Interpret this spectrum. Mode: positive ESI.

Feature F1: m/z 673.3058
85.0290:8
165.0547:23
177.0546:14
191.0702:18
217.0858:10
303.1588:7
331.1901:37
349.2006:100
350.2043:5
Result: [M+H]+ of C32H48O15; a weak lead is CC(O)Cc1cc2c(c(O)c1OC1OC(CO)C(O)C(O)C1OC1OC(CO)C(O)C(O)C1O)C1(C)CCC(O)C(C)(C)C1CC2=O or something close to it. CE 27.5.
Peak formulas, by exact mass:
- m/z 85.0290 C4H5O2+
- m/z 165.0547 C9H9O3+
- m/z 177.0546 C10H9O3+
- m/z 191.0702 C11H11O3+
- m/z 217.0858 C13H13O3+
- m/z 303.1588 C18H23O4+
- m/z 331.1901 C20H27O4+
- m/z 349.2006 C20H29O5+
Ranked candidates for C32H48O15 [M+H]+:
- 0.26 CC(O)Cc1cc2c(c(O)c1OC1OC(CO)C(O)C(O)C1OC1OC(CO)C(O)C(O)C1O)C1(C)CCC(O)C(C)(C)C1CC2=O
- 0.18 CC(O)Cc1cc2c(c(O)c1OC1OC(CO)C(O)C(O)C1O)C1(C)CCC(OC3OC(CO)C(O)C(O)C3O)C(C)(C)C1CC2=O
- 0.56 other

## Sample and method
Species named by the depositors: Scutellaria barbata
Instrument: Q Exactive
Study: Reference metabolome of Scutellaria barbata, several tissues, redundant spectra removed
